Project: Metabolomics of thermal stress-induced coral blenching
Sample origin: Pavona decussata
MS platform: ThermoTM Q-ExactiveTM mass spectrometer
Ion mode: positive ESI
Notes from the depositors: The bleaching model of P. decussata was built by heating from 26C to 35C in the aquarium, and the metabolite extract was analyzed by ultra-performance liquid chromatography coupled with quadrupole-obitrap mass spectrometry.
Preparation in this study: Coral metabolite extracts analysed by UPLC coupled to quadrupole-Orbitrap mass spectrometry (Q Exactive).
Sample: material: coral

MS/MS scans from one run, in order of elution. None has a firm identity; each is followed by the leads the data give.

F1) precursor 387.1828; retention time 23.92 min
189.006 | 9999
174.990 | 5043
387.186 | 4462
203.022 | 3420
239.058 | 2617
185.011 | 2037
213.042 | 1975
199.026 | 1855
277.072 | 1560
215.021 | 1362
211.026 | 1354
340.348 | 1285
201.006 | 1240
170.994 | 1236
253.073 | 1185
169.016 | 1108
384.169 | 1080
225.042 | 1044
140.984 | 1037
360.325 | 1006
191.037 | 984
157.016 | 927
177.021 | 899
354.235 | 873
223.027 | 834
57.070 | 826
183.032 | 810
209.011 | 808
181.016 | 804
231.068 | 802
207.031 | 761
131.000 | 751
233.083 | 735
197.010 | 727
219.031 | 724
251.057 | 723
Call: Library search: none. No confident formula. Low-mass fragments fit 57.070 C4H9+.

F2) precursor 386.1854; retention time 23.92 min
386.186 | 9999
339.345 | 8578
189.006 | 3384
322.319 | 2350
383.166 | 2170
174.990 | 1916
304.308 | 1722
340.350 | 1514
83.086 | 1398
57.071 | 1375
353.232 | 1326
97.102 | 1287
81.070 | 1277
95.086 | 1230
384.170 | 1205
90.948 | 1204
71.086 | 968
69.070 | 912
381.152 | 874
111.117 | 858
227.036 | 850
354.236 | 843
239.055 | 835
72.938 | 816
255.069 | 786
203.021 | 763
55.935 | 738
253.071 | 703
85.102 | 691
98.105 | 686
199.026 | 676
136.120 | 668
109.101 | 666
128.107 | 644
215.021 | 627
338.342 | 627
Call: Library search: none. No confident formula. Low-mass fragments fit 111.117 C8H15+, 109.101 C8H13+, 97.102 C7H13+, 95.086 C7H11+, 85.102 C6H13+, 83.086 C6H11+, 81.070 C6H9+, 71.086 C5H11+, 69.070 C5H9+, 57.071 C4H9+.

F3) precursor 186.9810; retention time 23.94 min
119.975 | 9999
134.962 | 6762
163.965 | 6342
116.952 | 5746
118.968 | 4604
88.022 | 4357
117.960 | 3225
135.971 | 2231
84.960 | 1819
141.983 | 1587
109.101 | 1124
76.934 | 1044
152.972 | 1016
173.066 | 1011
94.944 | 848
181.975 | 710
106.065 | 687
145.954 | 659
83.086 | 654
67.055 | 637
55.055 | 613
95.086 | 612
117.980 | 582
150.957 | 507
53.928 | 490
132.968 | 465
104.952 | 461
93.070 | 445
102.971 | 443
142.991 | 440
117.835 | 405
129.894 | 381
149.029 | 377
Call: Likely inorganic or metal-containing ion. Confidence 0.80.

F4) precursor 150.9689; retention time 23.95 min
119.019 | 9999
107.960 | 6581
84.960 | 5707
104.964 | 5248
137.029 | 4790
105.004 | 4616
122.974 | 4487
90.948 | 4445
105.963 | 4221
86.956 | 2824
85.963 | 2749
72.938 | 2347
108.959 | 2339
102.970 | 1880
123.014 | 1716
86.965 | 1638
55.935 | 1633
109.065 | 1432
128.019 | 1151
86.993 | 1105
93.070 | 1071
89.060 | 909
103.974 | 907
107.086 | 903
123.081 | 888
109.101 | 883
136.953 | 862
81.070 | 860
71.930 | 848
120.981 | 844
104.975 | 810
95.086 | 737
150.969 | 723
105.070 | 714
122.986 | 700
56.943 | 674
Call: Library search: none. No confident formula. Losses from the precursor: CO to 122.974, C2H2O to 108.959, CH2O2 to 104.964, C2H4O2 to 90.948.

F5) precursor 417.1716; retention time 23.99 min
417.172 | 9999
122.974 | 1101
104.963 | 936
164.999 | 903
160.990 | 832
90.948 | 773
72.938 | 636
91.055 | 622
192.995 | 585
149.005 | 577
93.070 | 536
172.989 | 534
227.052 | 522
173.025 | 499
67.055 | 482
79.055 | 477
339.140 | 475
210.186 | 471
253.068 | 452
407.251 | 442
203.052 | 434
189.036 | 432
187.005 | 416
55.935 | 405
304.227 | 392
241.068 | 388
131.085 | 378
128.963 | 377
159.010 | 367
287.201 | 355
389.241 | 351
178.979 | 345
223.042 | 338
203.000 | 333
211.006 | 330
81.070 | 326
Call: Probably not a sample metabolite as such: iron adduct ion, FeC14H37N2O6S+. Confidence 0.59.

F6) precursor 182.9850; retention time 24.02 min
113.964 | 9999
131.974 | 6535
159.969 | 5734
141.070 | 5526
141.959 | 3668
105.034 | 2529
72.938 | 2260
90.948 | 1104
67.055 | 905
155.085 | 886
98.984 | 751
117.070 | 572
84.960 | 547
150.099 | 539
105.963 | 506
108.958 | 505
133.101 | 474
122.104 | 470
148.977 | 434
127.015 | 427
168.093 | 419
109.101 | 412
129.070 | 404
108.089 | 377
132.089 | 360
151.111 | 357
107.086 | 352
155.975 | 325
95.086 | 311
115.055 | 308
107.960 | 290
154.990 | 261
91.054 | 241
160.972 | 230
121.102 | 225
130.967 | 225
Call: Likely inorganic or metal-containing ion. Confidence 0.80.

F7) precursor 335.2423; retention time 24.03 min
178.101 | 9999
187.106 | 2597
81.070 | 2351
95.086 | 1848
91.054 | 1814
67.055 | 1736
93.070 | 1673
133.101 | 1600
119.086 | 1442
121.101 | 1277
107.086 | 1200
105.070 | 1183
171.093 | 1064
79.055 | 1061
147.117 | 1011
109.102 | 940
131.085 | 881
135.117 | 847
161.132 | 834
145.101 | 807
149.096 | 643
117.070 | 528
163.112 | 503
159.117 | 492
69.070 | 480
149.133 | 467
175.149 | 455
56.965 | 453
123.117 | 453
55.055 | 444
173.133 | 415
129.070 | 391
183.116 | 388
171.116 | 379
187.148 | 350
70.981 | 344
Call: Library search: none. No confident formula. Low-mass fragments fit 149.096 C10H13O+, 147.117 C11H15+, 145.101 C11H13+, 135.117 C10H15+, 133.101 C10H13+, 131.085 C10H11+, 121.101 C9H13+, 119.086 C9H11+, 117.070 C9H9+, 109.102 C8H13+, 107.086 C8H11+, 105.070 C8H9+, 95.086 C7H11+, 93.070 C7H9+, 91.054 C7H7+, 81.070 C6H9+, 79.055 C6H7+, 67.055 C5H7+. Often a marker: 91.054 (benzyl or tropylium); isomers are possible.

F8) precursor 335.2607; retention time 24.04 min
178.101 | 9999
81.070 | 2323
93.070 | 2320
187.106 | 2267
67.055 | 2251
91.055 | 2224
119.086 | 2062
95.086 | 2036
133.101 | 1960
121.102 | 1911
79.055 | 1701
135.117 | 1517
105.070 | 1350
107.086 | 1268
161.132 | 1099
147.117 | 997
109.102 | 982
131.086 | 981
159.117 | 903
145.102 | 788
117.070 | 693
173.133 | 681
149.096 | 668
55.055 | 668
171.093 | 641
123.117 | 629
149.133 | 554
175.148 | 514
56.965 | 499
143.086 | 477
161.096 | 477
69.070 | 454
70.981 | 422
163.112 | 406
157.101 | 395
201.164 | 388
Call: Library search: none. No confident formula. Low-mass fragments fit 135.117 C10H15+, 133.101 C10H13+, 131.086 C10H11+, 123.117 C9H15+, 121.102 C9H13+, 119.086 C9H11+, 117.070 C9H9+, 109.102 C8H13+, 107.086 C8H11+, 105.070 C8H9+, 95.086 C7H11+, 93.070 C7H9+, 91.055 C7H7+, 81.070 C6H9+, 79.055 C6H7+, 67.055 C5H7+, 55.055 C4H7+. Often a marker: 91.055 (benzyl or tropylium); isomers are possible.

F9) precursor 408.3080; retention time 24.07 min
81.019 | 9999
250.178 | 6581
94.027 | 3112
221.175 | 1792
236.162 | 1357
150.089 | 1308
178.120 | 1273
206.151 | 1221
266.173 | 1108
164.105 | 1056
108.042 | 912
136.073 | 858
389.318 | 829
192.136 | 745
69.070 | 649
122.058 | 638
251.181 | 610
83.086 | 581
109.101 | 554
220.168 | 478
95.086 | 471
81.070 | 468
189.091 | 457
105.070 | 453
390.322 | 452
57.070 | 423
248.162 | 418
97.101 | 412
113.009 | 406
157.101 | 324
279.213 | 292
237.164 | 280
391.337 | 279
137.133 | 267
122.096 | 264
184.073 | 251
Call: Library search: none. No confident formula. Low-mass fragments fit 109.101 C8H13+, 83.086 C6H11+, 69.070 C5H9+.

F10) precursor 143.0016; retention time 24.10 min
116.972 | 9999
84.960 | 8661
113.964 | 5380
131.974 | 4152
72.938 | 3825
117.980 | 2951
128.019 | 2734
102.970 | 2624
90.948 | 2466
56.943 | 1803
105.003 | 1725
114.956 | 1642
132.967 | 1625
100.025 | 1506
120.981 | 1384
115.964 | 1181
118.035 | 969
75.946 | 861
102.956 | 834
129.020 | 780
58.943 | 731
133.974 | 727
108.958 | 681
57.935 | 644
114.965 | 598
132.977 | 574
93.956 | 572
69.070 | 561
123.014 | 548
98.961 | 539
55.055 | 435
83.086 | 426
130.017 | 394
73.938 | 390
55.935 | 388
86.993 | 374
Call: Likely inorganic or metal-containing ion. Confidence 0.80.

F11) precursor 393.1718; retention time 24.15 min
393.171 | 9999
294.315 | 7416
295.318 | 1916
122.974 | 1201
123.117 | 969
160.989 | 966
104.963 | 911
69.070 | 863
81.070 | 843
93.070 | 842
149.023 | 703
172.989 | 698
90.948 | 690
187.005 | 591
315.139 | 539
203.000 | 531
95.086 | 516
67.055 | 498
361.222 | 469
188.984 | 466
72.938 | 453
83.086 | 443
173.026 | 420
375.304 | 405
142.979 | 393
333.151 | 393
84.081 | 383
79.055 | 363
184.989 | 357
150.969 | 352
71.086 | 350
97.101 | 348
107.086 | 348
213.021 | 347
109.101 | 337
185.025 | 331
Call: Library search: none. No confident formula. Low-mass fragments fit 123.117 C9H15+, 95.086 C7H11+, 93.070 C7H9+, 84.081 C5H10N+, 83.086 C6H11+, 81.070 C6H9+, 69.070 C5H9+, 67.055 C5H7+.

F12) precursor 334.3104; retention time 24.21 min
93.055 | 9999
75.044 | 7992
57.034 | 5131 "C3H5O+"
317.281 | 3881
71.086 | 3652 "C5H11+"
57.070 | 3520 "C4H9+"
95.086 | 3230 "C7H11+"
81.070 | 3127 "C6H9+"
85.102 | 2575 "C6H13+"
109.101 | 2556 "C8H13+"
334.310 | 2253 "C22H40NO+ (precursor)"
123.117 | 1672 "C9H15+"
67.055 | 1398 "C5H7+"
121.101 | 1128 "C9H13+"
135.117 | 1055 "C10H15+"
83.086 | 790 "C6H11+"
137.132 | 781 "C10H17+"
318.285 | 710
149.133 | 641 "C11H17+"
69.070 | 640 "C5H9+"
133.101 | 549 "C10H13+"
97.101 | 547 "C7H13+"
161.132 | 530 "C12H17+"
99.117 | 451 "C7H15+"
145.101 | 397
173.133 | 382
107.086 | 361
119.086 | 356
163.148 | 348
147.117 | 340
299.272 | 337
111.117 | 336
91.054 | 317
179.143 | 316
261.222 | 275
159.117 | 273
Call: Tentative composition C22H40NO+. Confidence 0.54.

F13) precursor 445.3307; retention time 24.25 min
445.330 | 9999 "C28H45O4+ (precursor)"
409.310 | 1877 "C28H41O2+ (loss of 2 H2O)"
81.070 | 1185 "C6H9+"
359.029 | 1182
187.075 | 1037 "C12H11O2+"
427.319 | 1014
95.086 | 962 "C7H11+"
91.058 | 742
69.070 | 687 "C5H9+"
167.055 | 558
97.101 | 521 "C7H13+"
109.101 | 511 "C8H13+"
57.070 | 493 "C4H9+"
71.086 | 456 "C5H11+"
83.086 | 446 "C6H11+"
410.313 | 364
245.154 | 363 "C16H21O2+"
107.085 | 361 "C8H11+"
173.096 | 327 "C12H13O+"
189.091 | 326 "C12H13O2+"
233.225 | 315
191.107 | 310 "C12H15O2+"
283.169 | 308
123.117 | 308 "C9H15+"
184.073 | 257 "C9H12O4+•"
360.029 | 252
121.101 | 246 "C9H13+"
177.090 | 236
381.314 | 212 "C27H41O+ (loss of CH2O2 + H2O)"
85.101 | 206 "C6H13+"
165.091 | 197 "C10H13O2+"
175.074 | 197
428.326 | 196
145.101 | 194 "C11H13+"
205.976 | 192
211.111 | 190 "C15H15O+"
Call: Likely formula C28H44O4 ([M+H]+, ion C28H45O4+). Confidence 0.89.

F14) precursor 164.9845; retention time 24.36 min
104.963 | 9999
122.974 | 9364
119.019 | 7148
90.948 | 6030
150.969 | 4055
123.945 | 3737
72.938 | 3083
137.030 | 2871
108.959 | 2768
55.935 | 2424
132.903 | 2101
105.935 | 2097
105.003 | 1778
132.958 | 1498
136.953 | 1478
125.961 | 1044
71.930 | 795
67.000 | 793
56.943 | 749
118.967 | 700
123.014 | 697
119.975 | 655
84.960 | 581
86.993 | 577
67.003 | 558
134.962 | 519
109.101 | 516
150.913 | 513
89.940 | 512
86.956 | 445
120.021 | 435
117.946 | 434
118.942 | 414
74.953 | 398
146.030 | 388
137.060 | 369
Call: Likely inorganic or metal-containing ion. Confidence 0.80.

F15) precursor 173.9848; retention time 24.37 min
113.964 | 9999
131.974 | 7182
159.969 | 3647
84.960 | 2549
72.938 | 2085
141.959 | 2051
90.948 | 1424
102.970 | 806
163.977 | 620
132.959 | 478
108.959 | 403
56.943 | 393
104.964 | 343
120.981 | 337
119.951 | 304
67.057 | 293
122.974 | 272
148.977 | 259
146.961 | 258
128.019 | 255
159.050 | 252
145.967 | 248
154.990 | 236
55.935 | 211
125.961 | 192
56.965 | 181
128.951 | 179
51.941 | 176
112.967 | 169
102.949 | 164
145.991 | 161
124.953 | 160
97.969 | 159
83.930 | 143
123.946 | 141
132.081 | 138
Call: Likely inorganic or metal-containing ion. Confidence 0.80.
